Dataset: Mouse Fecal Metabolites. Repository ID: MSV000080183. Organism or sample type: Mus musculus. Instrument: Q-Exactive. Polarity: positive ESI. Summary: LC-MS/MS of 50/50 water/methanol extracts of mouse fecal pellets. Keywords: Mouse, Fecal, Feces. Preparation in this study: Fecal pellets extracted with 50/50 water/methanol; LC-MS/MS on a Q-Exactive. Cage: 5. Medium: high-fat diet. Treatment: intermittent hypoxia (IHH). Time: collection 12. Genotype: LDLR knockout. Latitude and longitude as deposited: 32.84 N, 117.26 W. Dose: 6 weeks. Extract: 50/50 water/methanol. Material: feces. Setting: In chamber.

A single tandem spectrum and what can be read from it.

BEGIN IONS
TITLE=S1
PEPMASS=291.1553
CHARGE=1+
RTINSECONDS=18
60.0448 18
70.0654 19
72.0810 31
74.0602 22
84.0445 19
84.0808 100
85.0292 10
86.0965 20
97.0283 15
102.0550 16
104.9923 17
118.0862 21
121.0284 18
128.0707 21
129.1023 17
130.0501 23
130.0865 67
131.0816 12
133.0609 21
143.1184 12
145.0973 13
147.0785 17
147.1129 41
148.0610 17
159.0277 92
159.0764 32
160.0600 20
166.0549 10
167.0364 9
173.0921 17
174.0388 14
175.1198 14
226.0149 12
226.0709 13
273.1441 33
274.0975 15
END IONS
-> C12H23N2O6+; most likely C12H22N2O6 as [M+H]+. No structure assigned. Confidence 0.84.
Peak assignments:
  273.1441 C12H21N2O5+ (H2O lost)
  174.0388 C6H8NO5+ (C6H15NO lost)
  173.0921 C7H13N2O3+ (C5H10O3 lost)
  160.0600 C6H10NO4+ (C6H13NO2 lost)
  159.0764 C6H11N2O3+ (C6H12O3 lost)
  148.0610 C5H10NO4+ (C7H13NO2 lost)
  147.1129 C6H15N2O2+ (C6H8O4 lost)
  145.0973 C6H13N2O2+ (C6H10O4 lost)
  143.1184 C7H15N2O+ (C5H8O5 lost)
  133.0609 C4H9N2O3+ (C8H14O3 lost)
  131.0816 C5H11N2O2+ (C7H12O4 lost)
  130.0865 C6H12NO2+ (C6H11NO4 lost)
  130.0501 C5H8NO3+ (C7H15NO3 lost)
  129.1023 C6H13N2O+ (C6H10O5 lost)
  128.0707 C6H10NO2+ (C6H13NO4 lost)
  121.0284 C7H5O2+ (C5H18N2O4 lost)
  118.0862 C5H12NO2+ (C7H11NO4 lost)
  102.0550 C4H8NO2+ (C8H15NO4 lost)
  97.0283 C5H5O2+ (C7H18N2O4 lost)
  86.0965 C5H12N+
  85.0292 C4H5O2+
  84.0808 C5H10N+
  84.0445 C4H6NO+
  74.0602 C3H8NO+
  72.0810 C4H10N+
  70.0654 C4H8N+
  60.0448 C2H6NO+
